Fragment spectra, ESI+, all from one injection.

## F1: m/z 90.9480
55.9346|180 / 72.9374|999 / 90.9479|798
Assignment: Likely inorganic or metal-containing ion. (p = 0.65). Retention time: 35.7 min.

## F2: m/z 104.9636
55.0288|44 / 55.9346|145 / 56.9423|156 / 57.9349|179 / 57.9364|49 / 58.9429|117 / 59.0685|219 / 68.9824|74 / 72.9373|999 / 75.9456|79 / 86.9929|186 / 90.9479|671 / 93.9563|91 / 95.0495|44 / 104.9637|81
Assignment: Likely inorganic or metal-containing ion. (p = 0.80). Retention time: 3.6 min.

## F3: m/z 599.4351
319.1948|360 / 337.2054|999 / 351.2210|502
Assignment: Tentative formulas, best first: C34H63O6S+ (100% of fragment height). Retention time: 31.7 min.

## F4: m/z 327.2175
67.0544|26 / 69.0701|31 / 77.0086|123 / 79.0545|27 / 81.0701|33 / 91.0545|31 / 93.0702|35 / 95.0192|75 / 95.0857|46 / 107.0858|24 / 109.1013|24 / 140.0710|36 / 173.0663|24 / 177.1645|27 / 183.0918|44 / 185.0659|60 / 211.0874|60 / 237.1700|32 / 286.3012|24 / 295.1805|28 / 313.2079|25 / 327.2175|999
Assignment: Unknown. Retention time: 31.6 min.

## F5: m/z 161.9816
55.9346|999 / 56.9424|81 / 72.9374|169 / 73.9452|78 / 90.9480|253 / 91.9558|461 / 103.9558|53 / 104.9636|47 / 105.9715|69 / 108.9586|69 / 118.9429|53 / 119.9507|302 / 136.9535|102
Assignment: Likely inorganic or metal-containing ion. (p = 0.80). Retention time: 8.9 min.

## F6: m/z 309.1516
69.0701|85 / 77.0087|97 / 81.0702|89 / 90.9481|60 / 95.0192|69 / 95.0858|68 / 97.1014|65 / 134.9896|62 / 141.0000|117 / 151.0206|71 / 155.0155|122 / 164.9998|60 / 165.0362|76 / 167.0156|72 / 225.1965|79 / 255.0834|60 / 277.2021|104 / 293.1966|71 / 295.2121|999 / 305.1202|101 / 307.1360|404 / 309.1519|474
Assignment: Reads as iron adduct ion (FeC16H29O2+). (p = 0.64). Retention time: 31.5 min.

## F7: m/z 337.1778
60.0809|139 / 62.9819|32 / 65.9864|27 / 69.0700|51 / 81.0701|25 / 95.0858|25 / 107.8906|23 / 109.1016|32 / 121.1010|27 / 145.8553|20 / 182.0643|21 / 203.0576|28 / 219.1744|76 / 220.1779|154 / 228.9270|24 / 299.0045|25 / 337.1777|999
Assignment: Ion formula C20H26NaO3+; adduct and structure open. Another ion of the same compound would help confirm this. Retention time: 30.2 min.

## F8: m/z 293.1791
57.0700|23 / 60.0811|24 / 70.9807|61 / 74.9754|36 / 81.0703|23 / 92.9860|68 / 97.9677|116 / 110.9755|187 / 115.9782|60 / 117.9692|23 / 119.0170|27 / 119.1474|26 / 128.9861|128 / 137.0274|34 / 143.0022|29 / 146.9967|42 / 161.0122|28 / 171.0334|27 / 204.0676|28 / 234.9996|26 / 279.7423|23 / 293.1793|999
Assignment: Unassigned. Retention time: 31.4 min.

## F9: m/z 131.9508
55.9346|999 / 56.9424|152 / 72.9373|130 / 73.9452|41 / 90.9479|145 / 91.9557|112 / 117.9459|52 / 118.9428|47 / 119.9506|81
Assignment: Likely inorganic or metal-containing ion. (p = 0.80). Retention time: 35.8 min.

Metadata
Organism: Mus musculus
MS platform: Orbitrap ID-X
Preparation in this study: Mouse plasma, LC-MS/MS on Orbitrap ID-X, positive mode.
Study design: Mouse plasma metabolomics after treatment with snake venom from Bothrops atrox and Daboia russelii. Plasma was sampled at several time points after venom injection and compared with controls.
Sample metadata: method: positive mode, Orbitrap ID-X; treatment: Bothrops atrox venom; material: plasma; time: 3 h
Title: Snake Metabolomics bothrops Daboia
